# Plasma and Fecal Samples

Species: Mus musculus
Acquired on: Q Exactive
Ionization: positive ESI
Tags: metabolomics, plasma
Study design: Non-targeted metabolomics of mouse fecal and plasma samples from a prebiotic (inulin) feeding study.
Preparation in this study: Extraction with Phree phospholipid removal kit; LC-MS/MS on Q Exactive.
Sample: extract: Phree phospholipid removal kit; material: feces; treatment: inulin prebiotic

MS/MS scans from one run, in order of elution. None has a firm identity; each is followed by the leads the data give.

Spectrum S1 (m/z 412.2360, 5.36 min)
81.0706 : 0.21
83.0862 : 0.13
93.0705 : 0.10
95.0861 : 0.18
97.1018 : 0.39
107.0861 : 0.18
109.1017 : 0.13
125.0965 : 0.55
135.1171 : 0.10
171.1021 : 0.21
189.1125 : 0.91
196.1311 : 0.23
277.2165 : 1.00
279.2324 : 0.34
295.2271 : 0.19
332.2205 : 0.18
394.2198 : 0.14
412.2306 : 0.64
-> Fragments with one fitting formula: 171.1021 C9H15O3+, 135.1171 C10H15+, 125.0965 C8H13O+, 109.1017 C8H13+, 107.0861 C8H11+, 97.1018 C7H13+, 95.0861 C7H11+, 93.0705 C7H9+, 83.0862 C6H11+, 81.0706 C6H9+.

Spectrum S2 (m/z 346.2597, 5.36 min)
99.0810 : 0.19 = C6H11O+
109.1016 : 0.15 = C8H13+
125.0964 : 0.06 = C8H13O+
139.1119 : 0.29 = C9H15O+
142.1228 : 0.40 = C8H16NO+
155.1068 : 0.33 = C9H15O2+ (C9H21NO3 lost)
160.1334 : 0.32 = C8H18NO2+ (C10H18O3 lost)
173.1174 : 0.65 = C9H17O3+ (C9H19NO2 lost)
193.1226 : 0.05
196.1334 : 0.35
211.1331 : 0.33
214.1439 : 0.25 = C11H20NO3+ (C7H16O2 lost)
215.0818 : 0.06
232.1545 : 0.39 = C11H22NO4+ (C7H14O lost)
293.2110 : 0.12 = C18H29O3+ (2 H2O + NH3 lost)
311.2220 : 0.09 = C18H31O4+ (H2O + NH3 lost)
328.2485 : 0.09 = C18H34NO4+ (H2O lost)
346.2591 : 1.00 = C18H36NO5+ (precursor)
-> C18H36NO5+; most likely C18H35NO5 as [M+H]+. No structure assigned.

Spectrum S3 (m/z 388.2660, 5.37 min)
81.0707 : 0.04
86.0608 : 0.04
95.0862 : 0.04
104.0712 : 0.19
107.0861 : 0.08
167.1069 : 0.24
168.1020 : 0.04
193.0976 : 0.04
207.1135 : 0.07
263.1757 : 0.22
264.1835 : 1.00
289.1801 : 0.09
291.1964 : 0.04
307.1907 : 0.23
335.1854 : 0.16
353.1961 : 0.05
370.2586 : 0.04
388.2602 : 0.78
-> Fragments with one fitting formula: 107.0861 C8H11+, 104.0712 C4H10NO2+.

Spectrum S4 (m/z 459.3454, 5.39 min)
84.0815 : 0.59 = C5H10N+
86.0971 : 0.05 = C5H12N+
126.1279 : 0.07 = C8H16N+
128.0710 : 0.11 = C6H10NO2+
130.0865 : 0.40 = C6H12NO2+
147.1131 : 0.06 = C6H15N2O2+
173.1289 : 0.29 = C8H17N2O2+
198.1489 : 0.08 = C11H20NO2+
210.1856 : 0.07 = C13H24NO+
255.2070 : 0.98 = C14H27N2O2+
271.2386 : 0.06 = C15H31N2O2+ (C9H16O4 lost)
282.2065 : 0.08 = C16H28NO3+ (C8H19NO3 lost)
287.1971 : 0.05 = C14H27N2O4+ (C10H20O2 lost)
295.2271 : 0.19 = C18H31O3+ (C6H16N2O3 lost)
301.2130 : 0.04 = C15H29N2O4+ (C9H18O2 lost)
327.2281 : 1.00 = C17H31N2O4+ (C7H16O2 lost)
391.2062 : 0.05
459.3442 : 0.75 = C24H47N2O6+ (precursor)
-> Ion formula probably C24H47N2O6+. This scan alone may not settle the call.

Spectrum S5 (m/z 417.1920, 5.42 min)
81.0705 : 0.05 = C6H9+
84.0816 : 0.05
95.0861 : 0.05 = C7H11+
107.0860 : 0.04
109.1016 : 0.05 = C8H13+
195.0994 : 0.26 = C9H16NaO3+
240.1378 : 0.04
301.2140 : 0.26
317.2092 : 0.28
319.2246 : 1.00 = C18H32NaO3+ (H2O4S lost)
335.2194 : 0.28 = C18H32NaO4+ (H2O3S lost)
345.1884 : 0.06 = C15H30NaO7+ (C3H4S lost)
349.1981 : 0.05
353.2309 : 0.14 = C18H34NaO5+ (O2S lost)
357.1808 : 0.04
376.2196 : 0.06
381.3123 : 0.04
399.1775 : 0.04
-> C18H34NaO7S+; most likely C18H34O7S as [M+Na]+. No structure assigned.
Candidates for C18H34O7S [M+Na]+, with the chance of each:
- 8-(3-octyloxiran-2-yl)-8-sulfooctaneperoxoic acid, CCCCCCCCC1OC1C(CCCCCCC(=O)OO)S(=O)(=O)O, p=0.05
- 8-[3-(1-sulfooctyl)oxiran-2-yl]octaneperoxoic acid, CCCCCCCC(C1OC1CCCCCCCC(=O)OO)S(=O)(=O)O, p=0.04
- 10-hydroxy-11-(3-pentyloxiran-2-yl)-9-sulfoundecanoic acid, CCCCCC1OC1CC(O)C(CCCCCCCC(=O)O)S(=O)(=O)O, p=0.03
- CCCCCC(O)C=CC(O)C(CCCCCCCC(=O)O)S(=O)(=O)O (in silico), p=0.03
- something else, p=0.85

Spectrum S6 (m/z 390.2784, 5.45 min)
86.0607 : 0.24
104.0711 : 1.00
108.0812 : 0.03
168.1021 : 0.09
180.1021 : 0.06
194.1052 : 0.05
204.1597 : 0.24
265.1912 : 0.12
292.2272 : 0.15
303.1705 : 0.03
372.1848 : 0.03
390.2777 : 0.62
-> Fragments with one fitting formula: 104.0711 C4H10NO2+, 86.0607 C4H8NO+.

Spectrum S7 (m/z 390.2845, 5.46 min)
86.0607 : 0.23 = C4H8NO+
104.0711 : 1.00 = C4H10NO2+
168.1019 : 0.02
180.1019 : 0.02
204.1596 : 0.25 = C10H22NO3+ (C10H18O3 lost)
265.1912 : 0.03
292.2272 : 0.08 = C18H30NO2+ (C2H10O4 lost)
390.2819 : 0.31 = C20H40NO6+ (precursor)
-> Ion formula probably C20H40NO6+. This scan alone may not settle the call.

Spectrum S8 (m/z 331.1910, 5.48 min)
81.0706 : 0.04 = C6H9+
95.0861 : 0.05 = C7H11+
155.0856 : 0.03
169.1012 : 0.04
173.0963 : 0.07 = C12H13O+ (C8H14O3 lost)
187.1120 : 0.07 = C13H15O+ (C7H12O3 lost)
197.0963 : 0.05 = C14H13O+ (C6H14O3 lost)
199.1120 : 0.03
209.1327 : 0.13 = C16H17+ (C4H10O4 lost)
211.1119 : 0.46 = C15H15O+ (C5H12O3 lost)
211.1481 : 0.05 = C16H19+ (C4H8O4 lost)
225.1276 : 0.06 = C16H17O+ (C4H10O3 lost)
249.1641 : 0.10 = C19H21+ (CH6O4 lost)
254.1666 : 0.05
267.1746 : 1.00 = C19H23O+ (CH2O2 + H2O lost)
285.1850 : 0.39 = C19H25O2+ (CH2O2 lost)
313.1804 : 0.07 = C20H25O3+ (H2O lost)
331.1914 : 0.16 = C20H27O4+ (precursor)
-> Tentatively 15-Hydroxy-7-oxodehydroabietic acid, CC(C)(O)c1ccc2c(c1)C(=O)CC1C(C)(C(=O)O)CCCC21C or a related isomer (C20H26O4, [M+H]+). Likely class: Prenol lipids.
Candidates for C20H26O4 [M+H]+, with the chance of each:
- 15-Hydroxy-7-oxodehydroabietic acid, CC(C)(O)c1ccc2c(c1)C(=O)CC1C(C)(C(=O)O)CCCC21C, p=0.24
- C=C(CO)c1ccc2c(c1)C(O)CC1C(C)(C(=O)O)CCCC21C, p=0.12
- something else, p=0.64

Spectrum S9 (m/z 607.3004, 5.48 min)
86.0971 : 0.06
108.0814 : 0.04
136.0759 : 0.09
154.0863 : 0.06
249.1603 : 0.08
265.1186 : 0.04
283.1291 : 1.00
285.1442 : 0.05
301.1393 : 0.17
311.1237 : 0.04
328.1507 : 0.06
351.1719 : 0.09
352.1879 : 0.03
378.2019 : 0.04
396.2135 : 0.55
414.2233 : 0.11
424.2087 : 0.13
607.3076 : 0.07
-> Fragments with one fitting formula: 136.0759 C8H10NO+, 86.0971 C5H12N+. Formula candidates: C27H48N2O11P+ 0.12.

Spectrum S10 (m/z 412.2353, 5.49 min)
81.0706 : 0.27 = C6H9+
83.0862 : 0.13 = C6H11+
95.0861 : 0.24 = C7H11+
97.1017 : 0.40 = C7H13+
107.0860 : 0.16 = C8H11+
109.1016 : 0.15 = C8H13+
125.0964 : 0.58 = C8H13O+
131.0706 : 0.11 = C6H11O3+
135.1170 : 0.09 = C10H15+
171.1018 : 0.22 = C9H15O3+
189.1123 : 0.98 = C9H17O4+
277.2165 : 1.00
279.2321 : 0.53
295.2269 : 0.21
333.2037 : 0.12
371.1832 : 0.22
394.2619 : 0.09
412.2344 : 0.14 = C18H38NO7S+ (precursor)
-> Ion formula probably C18H38NO7S+.

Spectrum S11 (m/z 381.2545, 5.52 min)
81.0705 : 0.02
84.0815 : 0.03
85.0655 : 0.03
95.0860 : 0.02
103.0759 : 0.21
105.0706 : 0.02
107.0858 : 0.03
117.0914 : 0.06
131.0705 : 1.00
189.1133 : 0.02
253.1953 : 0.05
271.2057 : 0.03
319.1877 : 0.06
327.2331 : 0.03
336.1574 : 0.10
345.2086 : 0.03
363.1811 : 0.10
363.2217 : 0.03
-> Fragments with one fitting formula: 131.0705 C6H11O3+, 117.0914 C6H13O2+, 103.0759 C5H11O2+.

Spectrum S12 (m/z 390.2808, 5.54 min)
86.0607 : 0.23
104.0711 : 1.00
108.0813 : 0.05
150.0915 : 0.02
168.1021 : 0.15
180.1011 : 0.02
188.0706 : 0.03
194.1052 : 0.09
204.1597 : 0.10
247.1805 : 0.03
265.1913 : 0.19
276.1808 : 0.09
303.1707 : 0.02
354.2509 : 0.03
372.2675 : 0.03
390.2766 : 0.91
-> Fragments with one fitting formula: 104.0711 C4H10NO2+, 86.0607 C4H8NO+.

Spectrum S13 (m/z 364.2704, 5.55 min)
79.0550 : 0.36 = C6H7+
81.0706 : 0.61 = C6H9+
83.0499 : 0.39 = C5H7O+
83.0863 : 0.30 = C6H11+
93.0705 : 0.56 = C7H9+
95.0862 : 0.53 = C7H11+
99.0811 : 0.44 = C6H11O+
107.0861 : 0.35 = C8H11+
133.1015 : 0.47 = C10H13+
135.1170 : 0.45 = C10H15+
149.1327 : 0.43 = C11H17+
153.1276 : 1.00 = C10H17O+
159.1162 : 0.28 = C12H15+
173.1165 : 0.28
177.1276 : 0.53 = C12H17O+ (C6H21NO5 lost)
193.1227 : 0.49 = C12H17O2+ (C6H21NO4 lost)
275.2008 : 0.94 = C18H27O2+ (H11NO4 lost)
293.2112 : 0.92 = C18H29O3+ (H9NO3 lost)
-> A weak lead: FA 18:1;O4, C18H34O6, [M+NH4]+.

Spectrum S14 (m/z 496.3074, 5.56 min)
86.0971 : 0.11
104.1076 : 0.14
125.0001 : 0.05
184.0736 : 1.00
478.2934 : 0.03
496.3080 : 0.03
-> Fragments with one fitting formula: 104.1076 C5H14NO+, 86.0971 C5H12N+.

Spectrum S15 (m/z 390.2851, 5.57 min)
81.0706 : 0.03
86.0608 : 0.25 = C4H8NO+
104.0712 : 1.00 = C4H10NO2+
109.1017 : 0.03
123.1171 : 0.02
139.1119 : 0.04 = C9H15O+
168.1018 : 0.02
173.1177 : 0.04 = C9H17O3+
202.1078 : 0.05 = C9H16NO4+ (C11H24O2 lost)
204.1598 : 0.10 = C10H22NO3+ (C10H18O3 lost)
265.1916 : 0.03
276.1810 : 0.08 = C13H26NO5+ (C7H14O lost)
291.1966 : 0.02
319.2289 : 0.02
337.2361 : 0.02
354.2509 : 0.05
372.2658 : 0.03
390.2811 : 0.28
-> Ion formula probably C20H40NO6+. This scan alone may not settle the call.

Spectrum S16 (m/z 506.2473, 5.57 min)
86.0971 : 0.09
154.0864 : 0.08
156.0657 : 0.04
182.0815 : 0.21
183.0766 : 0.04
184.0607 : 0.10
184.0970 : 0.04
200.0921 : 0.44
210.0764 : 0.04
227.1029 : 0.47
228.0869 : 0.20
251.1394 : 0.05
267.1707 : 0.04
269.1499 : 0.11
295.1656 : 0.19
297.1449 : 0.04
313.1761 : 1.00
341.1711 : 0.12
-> Fragments with one fitting formula: 154.0864 C8H12NO2+, 86.0971 C5H12N+.

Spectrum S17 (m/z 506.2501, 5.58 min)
86.0970 : 0.07 = C5H12N+
154.0864 : 0.08 = C8H12NO2+
156.0658 : 0.03
182.0814 : 0.19 = C9H12NO3+
183.0766 : 0.05 = C8H11N2O3+
184.0607 : 0.09 = C8H10NO4+
184.0969 : 0.04 = C9H14NO3+
200.0919 : 0.43 = C9H14NO4+
210.0761 : 0.04 = C10H12NO4+
227.1028 : 0.45 = C10H15N2O4+
228.0868 : 0.18 = C10H14NO5+
251.1393 : 0.05 = C13H19N2O3+
267.1701 : 0.05 = C14H23N2O3+
269.1497 : 0.12 = C13H21N2O4+
295.1654 : 0.18 = C15H23N2O4+
297.1445 : 0.03
313.1760 : 1.00 = C15H25N2O5+ (C10H11NO3 lost)
341.1709 : 0.12 = C16H25N2O6+ (C9H11NO2 lost)
-> C25H36N3O8+; most likely C25H35N3O8 as [M+H]+. No structure assigned. This ion alone may not settle the call.

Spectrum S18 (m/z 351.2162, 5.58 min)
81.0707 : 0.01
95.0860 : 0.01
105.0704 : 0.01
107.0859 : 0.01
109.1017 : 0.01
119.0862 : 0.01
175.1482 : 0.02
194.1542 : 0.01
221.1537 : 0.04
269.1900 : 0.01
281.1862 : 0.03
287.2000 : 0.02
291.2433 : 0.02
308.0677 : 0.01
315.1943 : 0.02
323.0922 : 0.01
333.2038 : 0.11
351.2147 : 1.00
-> Neutral losses: CH2O2 + H2O to 287.2000. Fragments with one fitting formula: 119.0862 C9H11+, 109.1017 C8H13+, 107.0859 C8H11+, 105.0704 C8H9+, 95.0860 C7H11+, 81.0707 C6H9+.

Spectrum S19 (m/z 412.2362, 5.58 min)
81.0706 : 0.38 = C6H9+
87.0447 : 0.14 = C4H7O2+
95.0861 : 0.38 = C7H11+
97.1018 : 0.16 = C7H13+
99.0810 : 0.17 = C6H11O+
109.1016 : 0.15 = C8H13+
123.1172 : 0.12 = C9H15+
125.0964 : 0.20 = C8H13O+
137.1327 : 0.12 = C10H17+
151.1119 : 0.15 = C10H15O+
161.1327 : 0.16 = C12H17+
179.1433 : 0.16 = C12H19O+
189.1124 : 0.33 = C9H17O4+
277.2165 : 0.71
279.2321 : 1.00
295.2270 : 0.21
371.1834 : 0.12
412.2339 : 0.12 = C18H38NO7S+ (precursor)
-> Ion formula probably C18H38NO7S+.

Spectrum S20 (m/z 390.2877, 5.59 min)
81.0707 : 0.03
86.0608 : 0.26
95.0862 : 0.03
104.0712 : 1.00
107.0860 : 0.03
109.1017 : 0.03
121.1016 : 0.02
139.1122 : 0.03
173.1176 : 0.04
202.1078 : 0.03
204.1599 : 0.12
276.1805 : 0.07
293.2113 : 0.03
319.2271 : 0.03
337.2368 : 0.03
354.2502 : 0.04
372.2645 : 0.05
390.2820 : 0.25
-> Fragments with one fitting formula: 104.0712 C4H10NO2+, 86.0608 C4H8NO+.

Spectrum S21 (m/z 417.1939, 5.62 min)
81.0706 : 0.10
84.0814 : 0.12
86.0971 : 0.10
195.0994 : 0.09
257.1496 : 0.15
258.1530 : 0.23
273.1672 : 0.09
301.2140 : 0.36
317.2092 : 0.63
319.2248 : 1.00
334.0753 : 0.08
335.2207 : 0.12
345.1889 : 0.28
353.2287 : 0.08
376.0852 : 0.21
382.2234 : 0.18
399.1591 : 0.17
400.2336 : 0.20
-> Fragments with one fitting formula: 86.0971 C5H12N+, 84.0814 C5H10N+, 81.0706 C6H9+.

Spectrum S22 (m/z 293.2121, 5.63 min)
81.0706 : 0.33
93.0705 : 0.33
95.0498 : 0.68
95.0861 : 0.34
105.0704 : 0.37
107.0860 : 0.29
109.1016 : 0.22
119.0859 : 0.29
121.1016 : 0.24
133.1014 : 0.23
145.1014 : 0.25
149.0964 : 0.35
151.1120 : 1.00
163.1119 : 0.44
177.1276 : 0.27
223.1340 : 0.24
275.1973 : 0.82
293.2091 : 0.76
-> Fragments with one fitting formula: 163.1119 C11H15O+, 151.1120 C10H15O+, 149.0964 C10H13O+, 145.1014 C11H13+, 133.1014 C10H13+, 121.1016 C9H13+, 119.0859 C9H11+, 109.1016 C8H13+, 107.0860 C8H11+, 105.0704 C8H9+, 95.0861 C7H11+, 95.0498 C6H7O+, 93.0705 C7H9+, 81.0706 C6H9+.

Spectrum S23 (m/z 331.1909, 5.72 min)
81.0706 : 0.03
95.0861 : 0.04 = C7H11+
155.0857 : 0.04
169.1014 : 0.04
173.0963 : 0.07 = C12H13O+ (C8H14O3 lost)
187.1120 : 0.06 = C13H15O+ (C7H12O3 lost)
197.0963 : 0.04 = C14H13O+ (C6H14O3 lost)
199.1120 : 0.03
209.1327 : 0.13 = C16H17+ (C4H10O4 lost)
211.1119 : 0.48 = C15H15O+ (C5H12O3 lost)
211.1480 : 0.05 = C16H19+ (C4H8O4 lost)
225.1275 : 0.06 = C16H17O+ (C4H10O3 lost)
249.1641 : 0.11 = C19H21+ (CH6O4 lost)
254.1665 : 0.04
267.1745 : 1.00 = C19H23O+ (CH2O2 + H2O lost)
285.1851 : 0.40 = C19H25O2+ (CH2O2 lost)
313.1803 : 0.07 = C20H25O3+ (H2O lost)
331.1907 : 0.12 = C20H27O4+ (precursor)
-> Tentatively 15-Hydroxy-7-oxodehydroabietic acid, CC(C)(O)c1ccc2c(c1)C(=O)CC1C(C)(C(=O)O)CCCC21C or a related isomer (C20H26O4, [M+H]+). Likely class: Prenol lipids.
Candidates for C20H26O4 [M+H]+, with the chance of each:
- 15-Hydroxy-7-oxodehydroabietic acid, CC(C)(O)c1ccc2c(c1)C(=O)CC1C(C)(C(=O)O)CCCC21C, p=0.25
- C=C(CO)c1ccc2c(c1)C(O)CC1C(C)(C(=O)O)CCCC21C, p=0.12
- something else, p=0.63

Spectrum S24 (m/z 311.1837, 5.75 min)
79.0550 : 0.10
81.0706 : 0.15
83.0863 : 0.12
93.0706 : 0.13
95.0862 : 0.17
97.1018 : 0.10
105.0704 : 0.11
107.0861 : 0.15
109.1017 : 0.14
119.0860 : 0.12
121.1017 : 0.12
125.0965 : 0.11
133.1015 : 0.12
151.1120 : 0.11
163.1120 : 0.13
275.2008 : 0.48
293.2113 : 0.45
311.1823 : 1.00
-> Ion formula probably C20H24NO2+. The selected precursor is its M+1 isotope peak.

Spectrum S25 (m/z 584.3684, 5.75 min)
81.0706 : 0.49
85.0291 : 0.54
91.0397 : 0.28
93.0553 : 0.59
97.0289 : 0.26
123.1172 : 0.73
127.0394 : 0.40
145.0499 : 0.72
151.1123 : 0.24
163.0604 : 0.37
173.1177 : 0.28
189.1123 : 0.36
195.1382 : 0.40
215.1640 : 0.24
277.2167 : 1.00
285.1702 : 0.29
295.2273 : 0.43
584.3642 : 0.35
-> Fragments with one fitting formula: 173.1177 C9H17O3+, 151.1123 C10H15O+, 127.0394 C6H7O3+, 123.1172 C9H15+, 97.0289 C5H5O2+, 93.0553 C3H9O3+, 91.0397 C3H7O3+, 85.0291 C4H5O2+, 81.0706 C6H9+.
